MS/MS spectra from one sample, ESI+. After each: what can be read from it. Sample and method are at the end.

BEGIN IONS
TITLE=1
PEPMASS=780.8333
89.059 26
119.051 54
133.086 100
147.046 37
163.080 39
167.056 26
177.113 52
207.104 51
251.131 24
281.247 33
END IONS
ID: Fragments with one fitting formula: 89.059 C4H9O2+. Possible markers: 89.059 (polyethylene glycol unit). No formula scored well. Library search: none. Retention time: 582 s.

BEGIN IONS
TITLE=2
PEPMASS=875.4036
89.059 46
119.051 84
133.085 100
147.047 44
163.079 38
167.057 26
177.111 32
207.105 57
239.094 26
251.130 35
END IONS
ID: Fragments with one fitting formula: 89.059 C4H9O2+. Possible markers: 89.059 (polyethylene glycol unit). No formula scored well. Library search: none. Retention time: 597 s.

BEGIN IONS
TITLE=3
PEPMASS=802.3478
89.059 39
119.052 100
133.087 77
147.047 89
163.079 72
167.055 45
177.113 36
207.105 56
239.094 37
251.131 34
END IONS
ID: Fragments with one fitting formula: 89.059 C4H9O2+. Possible markers: 89.059 (polyethylene glycol unit). No formula scored well. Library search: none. Retention time: 578 s.

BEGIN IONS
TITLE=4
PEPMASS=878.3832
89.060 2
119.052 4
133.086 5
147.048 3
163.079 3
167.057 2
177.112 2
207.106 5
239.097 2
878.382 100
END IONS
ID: Fragments with one fitting formula: 89.060 C4H9O2+. Possible markers: 89.060 (polyethylene glycol unit). No formula scored well. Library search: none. Retention time: 596 s.

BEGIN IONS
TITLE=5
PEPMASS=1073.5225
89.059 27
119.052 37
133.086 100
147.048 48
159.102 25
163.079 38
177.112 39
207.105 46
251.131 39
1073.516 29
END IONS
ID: Fragments with one fitting formula: 159.102 C8H15O3+, 89.059 C4H9O2+. Possible markers: 89.059 (polyethylene glycol unit). No formula scored well. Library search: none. Retention time: 586 s.

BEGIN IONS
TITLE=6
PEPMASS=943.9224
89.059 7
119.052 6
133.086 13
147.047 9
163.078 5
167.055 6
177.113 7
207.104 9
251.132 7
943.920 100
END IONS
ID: Fragments with one fitting formula: 89.059 C4H9O2+. Possible markers: 89.059 (polyethylene glycol unit). No formula scored well. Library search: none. Retention time: 596 s.

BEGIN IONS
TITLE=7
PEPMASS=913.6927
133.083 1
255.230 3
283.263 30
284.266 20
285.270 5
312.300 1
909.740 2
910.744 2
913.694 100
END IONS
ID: C50H98NaO12+; most likely C50H98O12 as [M+Na]+. No structure assigned. Another ion of the same compound would help confirm this. Retention time: 578 s.
Peaks:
- 255.230: C16H31O2+
- 283.263: C18H35O2+
- 913.694: C50H98NaO12+ precursor

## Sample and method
Sample origin: Homo sapiens
MS platform: maXis
Treatment: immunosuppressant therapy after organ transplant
Clinical group: transplant recipients, chronic illness
Material: hand skin swab
Time: lab visit
Extract: methanol 100%
Method: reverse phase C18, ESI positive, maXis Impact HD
Side: Right
Data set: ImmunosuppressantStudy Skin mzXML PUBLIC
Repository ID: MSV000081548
